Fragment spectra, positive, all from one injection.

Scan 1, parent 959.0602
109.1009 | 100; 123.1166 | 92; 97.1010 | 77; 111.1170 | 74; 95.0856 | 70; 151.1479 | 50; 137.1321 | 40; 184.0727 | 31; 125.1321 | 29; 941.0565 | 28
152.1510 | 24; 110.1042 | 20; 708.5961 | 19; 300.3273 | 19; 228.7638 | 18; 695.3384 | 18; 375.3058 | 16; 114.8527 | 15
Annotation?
Small ions: 151.1479 C11H19+, 137.1321 C10H17+, 125.1321 C9H17+, 123.1166 C9H15+, 111.1170 C8H15+, 109.1009 C8H13+, 97.1010 C7H13+, 95.0856 C7H11+. Eluted at 75.0 min.

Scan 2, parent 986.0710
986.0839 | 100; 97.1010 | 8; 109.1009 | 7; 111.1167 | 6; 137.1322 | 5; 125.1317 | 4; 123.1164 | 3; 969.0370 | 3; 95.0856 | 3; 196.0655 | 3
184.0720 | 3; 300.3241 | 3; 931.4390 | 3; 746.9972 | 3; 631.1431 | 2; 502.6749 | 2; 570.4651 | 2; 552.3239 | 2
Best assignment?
Small ions: 137.1322 C10H17+, 125.1317 C9H17+, 123.1164 C9H15+, 111.1167 C8H15+, 109.1009 C8H13+, 97.1010 C7H13+, 95.0856 C7H11+. Eluted at 75.3 min.

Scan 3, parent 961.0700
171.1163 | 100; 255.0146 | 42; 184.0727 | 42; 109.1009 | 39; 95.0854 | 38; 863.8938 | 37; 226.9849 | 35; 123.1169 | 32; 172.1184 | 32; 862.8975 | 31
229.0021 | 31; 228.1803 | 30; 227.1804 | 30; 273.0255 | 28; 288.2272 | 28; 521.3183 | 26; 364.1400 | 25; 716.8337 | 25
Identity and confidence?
Small ions: 171.1163 C13H15+, 123.1169 C9H15+, 109.1009 C8H13+, 95.0854 C7H11+. Eluted at 75.2 min.

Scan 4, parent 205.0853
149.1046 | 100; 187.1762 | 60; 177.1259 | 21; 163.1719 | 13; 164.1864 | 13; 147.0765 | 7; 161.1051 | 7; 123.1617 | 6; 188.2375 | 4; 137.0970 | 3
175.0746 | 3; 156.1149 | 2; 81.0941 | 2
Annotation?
The ion is C12H13O3+. A better scan would help confirm this. Some main peaks are unassigned, so the spectrum may be mixed. Eluted at 75.3 min.

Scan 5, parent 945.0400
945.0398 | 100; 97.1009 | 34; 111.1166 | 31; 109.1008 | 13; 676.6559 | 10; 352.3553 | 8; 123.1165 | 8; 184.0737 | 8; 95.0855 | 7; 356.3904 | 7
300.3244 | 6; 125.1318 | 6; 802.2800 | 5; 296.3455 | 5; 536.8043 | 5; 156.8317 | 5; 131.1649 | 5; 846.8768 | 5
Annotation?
Small ions: 125.1318 C9H17+, 123.1165 C9H15+, 111.1166 C8H15+, 109.1008 C8H13+, 97.1009 C7H13+, 95.0855 C7H11+. Eluted at 74.8 min.

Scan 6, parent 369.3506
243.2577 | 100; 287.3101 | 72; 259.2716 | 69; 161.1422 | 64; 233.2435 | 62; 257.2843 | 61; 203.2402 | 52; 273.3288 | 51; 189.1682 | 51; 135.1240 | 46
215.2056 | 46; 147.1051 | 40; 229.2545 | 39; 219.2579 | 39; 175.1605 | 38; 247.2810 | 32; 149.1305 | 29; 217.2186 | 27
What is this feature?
The ion is C27H45+. A better scan would help confirm this. Some main peaks are unassigned, so the spectrum may be mixed. Eluted at 75.1 min.

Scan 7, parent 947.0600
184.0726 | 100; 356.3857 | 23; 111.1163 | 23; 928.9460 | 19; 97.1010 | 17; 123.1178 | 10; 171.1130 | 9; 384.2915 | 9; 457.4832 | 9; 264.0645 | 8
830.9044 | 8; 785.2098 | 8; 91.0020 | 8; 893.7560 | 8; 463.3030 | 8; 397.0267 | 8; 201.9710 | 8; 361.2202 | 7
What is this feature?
Small ions: 123.1178 C9H15+, 111.1163 C8H15+, 97.1010 C7H13+. Eluted at 74.9 min.

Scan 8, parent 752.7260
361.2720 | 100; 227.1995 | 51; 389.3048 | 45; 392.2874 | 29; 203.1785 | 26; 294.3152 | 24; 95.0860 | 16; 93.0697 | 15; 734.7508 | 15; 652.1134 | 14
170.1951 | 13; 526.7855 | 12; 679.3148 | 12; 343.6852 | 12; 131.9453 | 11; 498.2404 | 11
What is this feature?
Tentative composition C51H94NO2+. A better scan would help confirm this. Eluted at 75.1 min.

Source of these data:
Sample origin: Homo sapiens
Acquired on: LTQ Orbitrap Velos
Study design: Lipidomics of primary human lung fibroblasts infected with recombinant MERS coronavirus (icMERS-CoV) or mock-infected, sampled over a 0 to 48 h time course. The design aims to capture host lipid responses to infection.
Sample: time: 12 h; treatment: mock infection (control); method: lipidomics LC-MS/MS, HSST3 column, positive mode; material: primary lung fibroblasts
Project: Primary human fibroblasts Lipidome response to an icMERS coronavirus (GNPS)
